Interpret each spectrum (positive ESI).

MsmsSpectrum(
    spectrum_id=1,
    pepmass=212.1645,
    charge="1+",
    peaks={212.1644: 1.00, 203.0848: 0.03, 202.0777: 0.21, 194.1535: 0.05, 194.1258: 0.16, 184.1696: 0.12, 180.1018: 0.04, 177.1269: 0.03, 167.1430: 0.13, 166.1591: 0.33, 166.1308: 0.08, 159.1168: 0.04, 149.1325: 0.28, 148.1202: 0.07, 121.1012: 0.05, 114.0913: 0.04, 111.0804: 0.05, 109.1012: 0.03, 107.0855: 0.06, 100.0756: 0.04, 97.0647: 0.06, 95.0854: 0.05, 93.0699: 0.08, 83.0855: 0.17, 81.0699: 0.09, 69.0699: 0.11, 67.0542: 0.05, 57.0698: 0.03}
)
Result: Ion formula probably C12H22NO2+. This scan alone may not settle the call. Retention 7.8 min.
Peak formulas, by exact mass: 212.1644 C12H22NO2+ precursor; 194.1535 C12H20NO+ (H2O lost); 184.1696 C11H22NO+ (CO lost); 177.1269 C12H17O+ (H2O + NH3 lost); 167.1430 C11H19O+ (CH3NO lost); 166.1591 C11H20N+ (CH2O2 lost); 159.1168 C12H15+ (2 H2O + NH3 lost); 149.1325 C11H17+ (CH5NO2 lost); 121.1012 C9H13+ (C3H9NO2 lost); 114.0913 C6H12NO+ (C6H10O lost); 111.0804 C7H11O+ (C5H11NO lost); 109.1012 C8H13+ (C4H9NO2 lost); 107.0855 C8H11+ (C4H11NO2 lost); 100.0756 C5H10NO+ (C7H12O lost); 97.0647 C6H9O+ (C6H13NO lost); 95.0854 C7H11+ (C5H11NO2 lost); 93.0699 C7H9+ (C5H13NO2 lost); 83.0855 C6H11+ (C6H11NO2 lost); 81.0699 C6H9+ (C6H13NO2 lost); 69.0699 C5H9+ (C7H13NO2 lost); 67.0542 C5H7+ (C7H15NO2 lost); 57.0698 C4H9+ (C8H13NO2 lost)

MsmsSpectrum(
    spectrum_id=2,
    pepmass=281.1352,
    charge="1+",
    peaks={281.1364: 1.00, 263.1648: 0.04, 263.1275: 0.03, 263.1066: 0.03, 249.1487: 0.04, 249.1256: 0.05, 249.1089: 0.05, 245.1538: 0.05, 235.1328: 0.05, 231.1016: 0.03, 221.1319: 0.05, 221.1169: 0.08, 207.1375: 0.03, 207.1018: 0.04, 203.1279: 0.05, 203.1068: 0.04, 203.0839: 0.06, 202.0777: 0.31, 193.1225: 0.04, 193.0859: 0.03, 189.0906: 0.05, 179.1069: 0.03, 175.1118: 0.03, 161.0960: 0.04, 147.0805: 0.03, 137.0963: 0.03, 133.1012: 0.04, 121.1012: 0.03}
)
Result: Neutral losses: CH4O to 249.1089. By mass alone: 137.0963 C9H13O+, 121.1012 C9H13+. Retention 7.6 min.

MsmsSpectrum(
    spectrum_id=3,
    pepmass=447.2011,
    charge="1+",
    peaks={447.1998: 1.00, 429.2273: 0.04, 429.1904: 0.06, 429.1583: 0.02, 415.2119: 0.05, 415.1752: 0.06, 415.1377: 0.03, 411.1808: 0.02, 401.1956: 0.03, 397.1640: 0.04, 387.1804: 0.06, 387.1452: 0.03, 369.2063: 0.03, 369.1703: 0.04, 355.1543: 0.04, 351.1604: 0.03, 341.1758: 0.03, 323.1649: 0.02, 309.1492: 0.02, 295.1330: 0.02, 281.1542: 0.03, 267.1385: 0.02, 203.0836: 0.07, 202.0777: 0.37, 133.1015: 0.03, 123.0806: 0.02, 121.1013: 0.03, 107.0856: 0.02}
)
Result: Ion formula probably C24H31O8+. The call may need more than this one scan. Retention 7.9 min.
Peak formulas, by exact mass: 447.1998 C24H31O8+ precursor; 429.1904 C24H29O7+ (H2O lost); 415.1752 C23H27O7+ (CH4O lost); 411.1808 C24H27O6+ (2 H2O lost); 401.1956 C23H29O6+ (CH2O2 lost); 397.1640 C23H25O6+ (CH6O2 lost); 387.1804 C22H27O6+ (C2H4O2 lost); 369.2063 C23H29O4+ (CH2O4 lost); 369.1703 C22H25O5+ (C2H6O3 lost); 355.1543 C21H23O5+ (C3H8O3 lost); 323.1649 C21H23O3+ (C3H8O5 lost); 309.1492 C20H21O3+ (C4H10O5 lost); 295.1330 C19H19O3+ (C5H12O5 lost); 281.1542 C19H21O2+ (C5H10O6 lost); 267.1385 C18H19O2+ (C6H12O6 lost); 133.1015 C10H13+; 123.0806 C8H11O+; 121.1013 C9H13+; 107.0856 C8H11+

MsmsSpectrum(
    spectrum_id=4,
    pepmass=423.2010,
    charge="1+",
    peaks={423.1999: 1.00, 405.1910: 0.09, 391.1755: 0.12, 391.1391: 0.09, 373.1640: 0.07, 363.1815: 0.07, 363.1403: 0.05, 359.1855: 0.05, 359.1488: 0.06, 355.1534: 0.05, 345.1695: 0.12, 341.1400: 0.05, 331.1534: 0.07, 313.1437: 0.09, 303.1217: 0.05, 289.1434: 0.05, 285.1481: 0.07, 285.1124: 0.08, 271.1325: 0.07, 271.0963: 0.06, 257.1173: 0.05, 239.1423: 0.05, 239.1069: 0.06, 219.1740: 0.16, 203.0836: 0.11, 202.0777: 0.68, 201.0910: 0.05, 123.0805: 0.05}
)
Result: Ion formula probably C22H31O8+. Retention 7.8 min.
Peak formulas, by exact mass: 423.1999 C22H31O8+ precursor; 405.1910 C22H29O7+ (H2O lost); 391.1755 C21H27O7+ (CH4O lost); 373.1640 C21H25O6+ (CH6O2 lost); 359.1855 C21H27O5+ (CH2O2 + H2O lost); 359.1488 C20H23O6+ (C2H8O2 lost); 355.1534 C21H23O5+ (CH8O3 lost); 345.1695 C20H25O5+ (C2H6O3 lost); 331.1534 C19H23O5+ (C3H8O3 lost); 313.1437 C19H21O4+ (C3H10O4 lost); 303.1217 C17H19O5+ (C5H12O3 lost); 289.1434 C17H21O4+ (C5H10O4 lost); 285.1481 C18H21O3+ (C4H10O5 lost); 271.1325 C17H19O3+ (C5H12O5 lost); 257.1173 C16H17O3+ (C6H14O5 lost); 239.1423 C17H19O+ (C5H12O7 lost); 219.1740 C15H23O+; 201.0910 C13H13O2+; 123.0805 C8H11O+

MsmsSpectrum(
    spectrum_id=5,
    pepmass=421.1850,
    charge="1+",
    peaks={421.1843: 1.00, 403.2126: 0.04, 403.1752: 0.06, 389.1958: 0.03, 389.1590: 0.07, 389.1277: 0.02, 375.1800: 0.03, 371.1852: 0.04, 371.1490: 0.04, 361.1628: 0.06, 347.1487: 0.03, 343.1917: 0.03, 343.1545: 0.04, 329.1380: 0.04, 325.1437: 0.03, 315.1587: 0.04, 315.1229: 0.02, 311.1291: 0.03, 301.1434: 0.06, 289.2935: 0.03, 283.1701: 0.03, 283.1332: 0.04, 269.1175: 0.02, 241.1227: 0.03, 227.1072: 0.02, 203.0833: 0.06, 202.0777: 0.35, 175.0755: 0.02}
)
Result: Likely formula C22H28O8 ([M+H]+, ion C22H29O8+). Retention 7.9 min.
Peak formulas, by exact mass: 421.1843 C22H29O8+ precursor; 403.1752 C22H27O7+ (H2O lost); 389.1590 C21H25O7+ (CH4O lost); 375.1800 C21H27O6+ (CH2O2 lost); 371.1490 C21H23O6+ (CH6O2 lost); 347.1487 C19H23O6+ (C3H6O2 lost); 343.1545 C20H23O5+ (C2H6O3 lost); 329.1380 C19H21O5+ (C3H8O3 lost); 325.1437 C20H21O4+ (C2H8O4 lost); 315.1587 C19H23O4+ (C3H6O4 lost); 315.1229 C18H19O5+ (C4H10O3 lost); 301.1434 C18H21O4+ (C4H8O4 lost); 283.1701 C19H23O2+ (C3H6O6 lost); 283.1332 C18H19O3+ (C4H10O5 lost); 269.1175 C17H17O3+ (C5H12O5 lost); 241.1227 C16H17O2+ (C6H12O6 lost); 227.1072 C15H15O2+ (C7H14O6 lost); 175.0755 C11H11O2+

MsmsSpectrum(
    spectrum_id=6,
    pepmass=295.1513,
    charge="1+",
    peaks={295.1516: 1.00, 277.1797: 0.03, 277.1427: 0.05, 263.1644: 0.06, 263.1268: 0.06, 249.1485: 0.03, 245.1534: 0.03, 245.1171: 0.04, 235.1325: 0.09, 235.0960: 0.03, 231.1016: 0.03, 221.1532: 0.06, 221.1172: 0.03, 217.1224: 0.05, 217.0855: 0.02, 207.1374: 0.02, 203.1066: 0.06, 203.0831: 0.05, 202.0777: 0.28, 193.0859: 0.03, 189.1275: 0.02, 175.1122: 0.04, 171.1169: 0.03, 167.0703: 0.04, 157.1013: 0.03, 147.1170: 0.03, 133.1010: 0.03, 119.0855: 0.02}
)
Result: Ion formula probably C14H24NaO5+. Another ion of the same compound would help confirm this. Retention 7.9 min.

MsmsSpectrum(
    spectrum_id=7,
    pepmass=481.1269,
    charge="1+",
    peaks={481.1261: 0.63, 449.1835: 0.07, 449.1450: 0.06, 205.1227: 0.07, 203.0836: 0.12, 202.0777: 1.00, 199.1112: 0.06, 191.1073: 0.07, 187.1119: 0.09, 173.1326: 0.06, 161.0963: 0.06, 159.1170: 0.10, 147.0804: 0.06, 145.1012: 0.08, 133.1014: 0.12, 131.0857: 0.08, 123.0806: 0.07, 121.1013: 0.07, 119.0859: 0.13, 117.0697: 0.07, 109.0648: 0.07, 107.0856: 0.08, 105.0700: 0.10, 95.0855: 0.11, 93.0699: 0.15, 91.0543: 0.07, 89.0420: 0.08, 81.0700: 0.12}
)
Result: By mass alone: 173.1326 C13H17+, 159.1170 C12H15+, 145.1012 C11H13+, 133.1014 C10H13+, 131.0857 C10H11+, 123.0806 C8H11O+, 121.1013 C9H13+, 119.0859 C9H11+, 117.0697 C9H9+, 109.0648 C7H9O+, 107.0856 C8H11+, 105.0700 C8H9+, 95.0855 C7H11+, 93.0699 C7H9+, 91.0543 C7H7+, 81.0700 C6H9+. Retention 7.7 min.

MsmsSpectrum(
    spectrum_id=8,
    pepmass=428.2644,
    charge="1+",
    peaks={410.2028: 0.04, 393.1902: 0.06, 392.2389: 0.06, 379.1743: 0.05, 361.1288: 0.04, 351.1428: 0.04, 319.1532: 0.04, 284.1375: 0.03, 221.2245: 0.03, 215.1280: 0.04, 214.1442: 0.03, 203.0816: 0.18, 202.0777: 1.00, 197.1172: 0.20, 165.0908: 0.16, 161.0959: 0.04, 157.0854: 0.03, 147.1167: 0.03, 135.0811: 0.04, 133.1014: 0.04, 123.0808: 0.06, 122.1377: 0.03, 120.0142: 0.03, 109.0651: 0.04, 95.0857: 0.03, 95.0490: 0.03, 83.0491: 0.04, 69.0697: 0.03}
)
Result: Composition C22H38NO7+; not identified further. This scan alone may not settle the call. Retention 7.9 min.
Peak formulas, by exact mass: 215.1280 C11H19O4+; 197.1172 C11H17O3+; 165.0908 C10H13O2+; 123.0808 C8H11O+

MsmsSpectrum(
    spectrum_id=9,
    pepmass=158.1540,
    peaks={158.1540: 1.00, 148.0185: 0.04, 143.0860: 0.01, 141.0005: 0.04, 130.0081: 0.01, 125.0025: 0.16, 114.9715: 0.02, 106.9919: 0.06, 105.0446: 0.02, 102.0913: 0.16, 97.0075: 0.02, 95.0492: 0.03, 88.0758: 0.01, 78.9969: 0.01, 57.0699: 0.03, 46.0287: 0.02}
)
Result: Likely formula C9H19NO ([M+H]+, ion C9H20NO+). Retention 7.9 min.

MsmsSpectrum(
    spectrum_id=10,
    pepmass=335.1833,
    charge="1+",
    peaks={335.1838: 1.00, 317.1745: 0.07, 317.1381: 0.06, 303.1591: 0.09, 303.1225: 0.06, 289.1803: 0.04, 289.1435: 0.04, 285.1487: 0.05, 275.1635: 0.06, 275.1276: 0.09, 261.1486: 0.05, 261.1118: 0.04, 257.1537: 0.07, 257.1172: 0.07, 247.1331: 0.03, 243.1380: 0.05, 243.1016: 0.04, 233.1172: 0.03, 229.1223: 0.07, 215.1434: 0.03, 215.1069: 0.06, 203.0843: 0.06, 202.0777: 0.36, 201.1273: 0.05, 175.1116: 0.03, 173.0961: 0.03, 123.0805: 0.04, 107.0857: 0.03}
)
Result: Ion formula probably C17H28NaO5+. The call may need more than this one scan. Retention 7.9 min.

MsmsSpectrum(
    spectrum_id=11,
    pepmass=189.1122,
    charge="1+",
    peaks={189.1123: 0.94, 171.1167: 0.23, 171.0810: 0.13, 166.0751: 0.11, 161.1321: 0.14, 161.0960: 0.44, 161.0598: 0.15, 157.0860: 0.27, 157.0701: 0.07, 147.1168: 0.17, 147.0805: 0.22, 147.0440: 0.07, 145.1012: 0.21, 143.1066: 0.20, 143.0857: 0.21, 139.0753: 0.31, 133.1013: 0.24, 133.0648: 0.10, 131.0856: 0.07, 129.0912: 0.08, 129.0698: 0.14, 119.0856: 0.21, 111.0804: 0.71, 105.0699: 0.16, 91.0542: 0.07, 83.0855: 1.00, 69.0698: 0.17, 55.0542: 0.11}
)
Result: [M+H]+ of C9H16O4; a weak lead is Azelaic acid, O=C(O)CCCCCCCC(=O)O or something close to it. Retention 7.7 min.
Peak formulas, by exact mass: 189.1123 C9H17O4+ precursor; 157.0860 C8H13O3+ (CH4O lost); 143.1066 C8H15O2+ (CH2O2 lost); 139.0753 C8H11O2+ (CH6O2 lost); 129.0912 C7H13O2+ (C2H4O2 lost); 111.0804 C7H11O+ (C2H6O3 lost); 105.0699 C8H9+ (CH8O4 lost); 91.0542 C7H7+ (C2H10O4 lost); 83.0855 C6H11+ (C3H6O4 lost); 69.0698 C5H9+ (C4H8O4 lost); 55.0542 C4H7+ (C5H10O4 lost)
Possible structures for C9H16O4 [M+H]+ (probability): Suberic acid monomethyl ester, COC(=O)CCCCCCC(=O)O 8%; Azelaic acid, O=C(O)CCCCCCCC(=O)O 4%; none of these 88%

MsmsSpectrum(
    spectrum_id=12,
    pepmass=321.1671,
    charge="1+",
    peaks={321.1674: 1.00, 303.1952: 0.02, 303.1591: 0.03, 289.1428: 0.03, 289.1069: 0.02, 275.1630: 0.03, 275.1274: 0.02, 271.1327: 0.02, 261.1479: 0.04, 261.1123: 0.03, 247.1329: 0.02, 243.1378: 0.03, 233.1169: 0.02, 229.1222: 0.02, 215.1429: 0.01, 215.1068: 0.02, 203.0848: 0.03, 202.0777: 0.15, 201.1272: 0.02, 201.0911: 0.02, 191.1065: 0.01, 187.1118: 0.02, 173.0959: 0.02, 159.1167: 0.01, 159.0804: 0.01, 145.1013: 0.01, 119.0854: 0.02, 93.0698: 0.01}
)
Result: Composition C16H26NaO5+; not identified further. Another ion of the same compound would help confirm this. Retention 7.7 min.

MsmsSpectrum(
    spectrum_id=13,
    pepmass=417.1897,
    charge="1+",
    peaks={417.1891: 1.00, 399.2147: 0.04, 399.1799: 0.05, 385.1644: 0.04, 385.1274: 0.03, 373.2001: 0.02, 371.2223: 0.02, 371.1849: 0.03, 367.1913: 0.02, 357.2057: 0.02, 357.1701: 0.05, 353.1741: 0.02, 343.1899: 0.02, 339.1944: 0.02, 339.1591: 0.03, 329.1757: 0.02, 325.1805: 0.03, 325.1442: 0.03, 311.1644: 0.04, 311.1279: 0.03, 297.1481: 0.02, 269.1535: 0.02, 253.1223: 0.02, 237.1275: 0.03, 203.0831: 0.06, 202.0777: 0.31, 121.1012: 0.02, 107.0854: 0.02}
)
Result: Likely formula C23H28O7 ([M+H]+, ion C23H29O7+). Retention 7.9 min.
Peak formulas, by exact mass: 417.1891 C23H29O7+ precursor; 399.1799 C23H27O6+ (H2O lost); 385.1644 C22H25O6+ (CH4O lost); 373.2001 C22H29O5+ (CO2 lost); 371.1849 C22H27O5+ (CH2O2 lost); 357.1701 C21H25O5+ (C2H4O2 lost); 353.1741 C22H25O4+ (CH2O2 + H2O lost); 343.1899 C21H27O4+ (C2H2O3 lost); 339.1591 C21H23O4+ (C2H6O3 lost); 329.1757 C20H25O4+ (C3H4O3 lost); 325.1805 C21H25O3+ (C2H4O4 lost); 325.1442 C20H21O4+ (C3H8O3 lost); 311.1644 C20H23O3+ (C3H6O4 lost); 311.1279 C19H19O4+ (C4H10O3 lost); 297.1481 C19H21O3+ (C4H8O4 lost); 269.1535 C18H21O2+ (C5H8O5 lost); 253.1223 C17H17O2+ (C6H12O5 lost); 237.1275 C17H17O+ (C6H12O6 lost); 121.1012 C9H13+; 107.0854 C8H11+

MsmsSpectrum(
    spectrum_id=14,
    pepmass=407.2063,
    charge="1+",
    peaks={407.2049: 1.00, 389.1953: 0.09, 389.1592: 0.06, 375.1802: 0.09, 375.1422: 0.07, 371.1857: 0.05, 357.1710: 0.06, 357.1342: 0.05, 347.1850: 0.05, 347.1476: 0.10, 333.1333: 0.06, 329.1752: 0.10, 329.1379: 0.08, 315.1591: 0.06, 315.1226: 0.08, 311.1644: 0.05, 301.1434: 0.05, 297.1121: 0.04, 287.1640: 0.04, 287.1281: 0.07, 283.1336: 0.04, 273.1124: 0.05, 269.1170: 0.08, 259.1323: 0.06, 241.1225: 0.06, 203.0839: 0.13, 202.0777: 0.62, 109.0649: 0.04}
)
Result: Likely formula C22H30O7 ([M+H]+, ion C22H31O7+). Retention 7.7 min.
Peak formulas, by exact mass: 407.2049 C22H31O7+ precursor; 389.1953 C22H29O6+ (H2O lost); 375.1802 C21H27O6+ (CH4O lost); 371.1857 C22H27O5+ (2 H2O lost); 347.1850 C20H27O5+ (C2H4O2 lost); 333.1333 C18H21O6+ (C4H10O lost); 329.1752 C20H25O4+ (C2H6O3 lost); 329.1379 C19H21O5+ (C3H10O2 lost); 315.1591 C19H23O4+ (C3H8O3 lost); 311.1644 C20H23O3+ (C2H8O4 lost); 301.1434 C18H21O4+ (C4H10O3 lost); 287.1640 C18H23O3+ (C4H8O4 lost); 287.1281 C17H19O4+ (C5H12O3 lost); 273.1124 C16H17O4+ (C6H14O3 lost); 259.1323 C16H19O3+ (C6H12O4 lost); 241.1225 C16H17O2+ (C6H14O5 lost); 109.0649 C7H9O+

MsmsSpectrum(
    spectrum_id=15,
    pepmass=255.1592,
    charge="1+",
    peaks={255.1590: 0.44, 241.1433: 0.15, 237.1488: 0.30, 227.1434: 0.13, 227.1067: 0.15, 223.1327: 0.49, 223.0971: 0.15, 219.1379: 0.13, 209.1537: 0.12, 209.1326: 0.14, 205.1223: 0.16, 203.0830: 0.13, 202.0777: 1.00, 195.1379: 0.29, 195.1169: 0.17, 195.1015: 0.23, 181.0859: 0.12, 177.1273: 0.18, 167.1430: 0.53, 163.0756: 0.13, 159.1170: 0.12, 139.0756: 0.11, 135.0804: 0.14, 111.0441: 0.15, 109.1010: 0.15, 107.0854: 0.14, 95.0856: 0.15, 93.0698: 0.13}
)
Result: Likely formula C14H22O4 ([M+H]+, ion C14H23O4+). Retention 7.8 min.
Peak formulas, by exact mass: 255.1590 C14H23O4+ precursor; 241.1433 C13H21O4+ (CH2 lost); 237.1488 C14H21O3+ (H2O lost); 223.1327 C13H19O3+ (CH4O lost); 219.1379 C14H19O2+ (2 H2O lost); 209.1537 C13H21O2+ (CH2O2 lost); 205.1223 C13H17O2+ (CH6O2 lost); 195.1379 C12H19O2+ (C2H4O2 lost); 195.1015 C11H15O3+ (C3H8O lost); 181.0859 C10H13O3+ (C4H10O lost); 177.1273 C12H17O+ (C2H6O3 lost); 167.1430 C11H19O+ (C3H4O3 lost); 159.1170 C12H15+ (C2H8O4 lost); 139.0756 C8H11O2+ (C6H12O2 lost); 135.0804 C9H11O+ (C5H12O3 lost); 111.0441 C6H7O2+ (C8H16O2 lost); 109.1010 C8H13+ (C6H10O4 lost); 107.0854 C8H11+ (C6H12O4 lost); 95.0856 C7H11+ (C7H12O4 lost); 93.0698 C7H9+ (C7H14O4 lost)

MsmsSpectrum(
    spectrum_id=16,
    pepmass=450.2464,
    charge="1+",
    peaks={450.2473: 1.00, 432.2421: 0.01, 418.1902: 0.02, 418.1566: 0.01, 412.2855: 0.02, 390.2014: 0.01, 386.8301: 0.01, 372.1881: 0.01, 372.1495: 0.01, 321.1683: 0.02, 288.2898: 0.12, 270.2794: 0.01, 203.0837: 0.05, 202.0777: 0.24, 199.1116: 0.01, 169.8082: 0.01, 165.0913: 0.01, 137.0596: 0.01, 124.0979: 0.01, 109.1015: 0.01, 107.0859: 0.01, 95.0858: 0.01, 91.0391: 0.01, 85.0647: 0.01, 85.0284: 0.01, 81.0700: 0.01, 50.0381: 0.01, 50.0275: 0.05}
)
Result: Likely formula C22H37NO7 ([M+Na]+, ion C22H37NNaO7+). Another ion of the same compound would help confirm this. Retention 7.9 min.
Peak formulas, by exact mass: 450.2473 C22H37NNaO7+ precursor; 109.1015 C8H13+

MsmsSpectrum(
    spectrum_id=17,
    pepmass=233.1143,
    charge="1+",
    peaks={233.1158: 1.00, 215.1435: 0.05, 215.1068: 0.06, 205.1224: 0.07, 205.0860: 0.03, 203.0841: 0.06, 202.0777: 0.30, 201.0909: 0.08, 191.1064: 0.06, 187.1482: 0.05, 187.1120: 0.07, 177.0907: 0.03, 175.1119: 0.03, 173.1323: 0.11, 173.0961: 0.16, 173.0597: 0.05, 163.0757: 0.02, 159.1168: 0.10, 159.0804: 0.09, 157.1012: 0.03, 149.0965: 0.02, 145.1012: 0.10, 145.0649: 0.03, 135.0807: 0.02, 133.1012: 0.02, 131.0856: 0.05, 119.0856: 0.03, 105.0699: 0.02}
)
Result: Composition C12H18NaO3+; not identified further. Another ion of the same compound would help confirm this. Retention 7.6 min.

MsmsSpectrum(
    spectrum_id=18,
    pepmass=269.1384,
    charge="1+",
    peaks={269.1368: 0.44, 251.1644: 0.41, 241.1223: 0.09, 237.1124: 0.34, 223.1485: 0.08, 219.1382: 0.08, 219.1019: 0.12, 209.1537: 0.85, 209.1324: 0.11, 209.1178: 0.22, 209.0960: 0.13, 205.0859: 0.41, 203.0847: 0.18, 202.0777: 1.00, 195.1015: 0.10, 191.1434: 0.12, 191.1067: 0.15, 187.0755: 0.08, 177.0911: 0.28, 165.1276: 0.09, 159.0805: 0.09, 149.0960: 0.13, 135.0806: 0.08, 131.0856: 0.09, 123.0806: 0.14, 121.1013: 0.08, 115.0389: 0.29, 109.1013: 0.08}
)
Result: Neutral losses: CH4O to 237.1124, C2H4O2 to 209.1178, C6H10O4 to 123.0806. By mass alone: 165.1276 C11H17O+, 149.0960 C10H13O+, 135.0806 C9H11O+, 131.0856 C10H11+, 123.0806 C8H11O+, 121.1013 C9H13+, 115.0389 C5H7O3+, 109.1013 C8H13+. Retention 7.7 min.

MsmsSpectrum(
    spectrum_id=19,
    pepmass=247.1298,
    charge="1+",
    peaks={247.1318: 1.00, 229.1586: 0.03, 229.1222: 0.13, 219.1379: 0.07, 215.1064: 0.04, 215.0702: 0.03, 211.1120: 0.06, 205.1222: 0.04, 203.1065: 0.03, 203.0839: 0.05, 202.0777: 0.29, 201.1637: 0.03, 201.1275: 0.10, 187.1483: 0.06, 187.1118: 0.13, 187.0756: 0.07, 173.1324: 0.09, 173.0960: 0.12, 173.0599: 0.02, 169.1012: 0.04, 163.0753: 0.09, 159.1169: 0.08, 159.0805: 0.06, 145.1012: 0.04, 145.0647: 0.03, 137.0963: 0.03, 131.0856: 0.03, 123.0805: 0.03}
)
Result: Ion formula probably C13H20NaO3+. Another ion of the same compound would help confirm this. Retention 7.9 min.

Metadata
Listed for the study as a whole: Synechococcus, environmental samples
MS platform: Orbitrap Exploris 480
Method: Pos mode, MS2, Orbitrap Exploris 480, C18
Material: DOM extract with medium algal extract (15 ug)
Project: DOM Interlab Ring Trial LCMS - Lab 26
Tags: LCMS, DOM, Algal, Interlab
MassIVE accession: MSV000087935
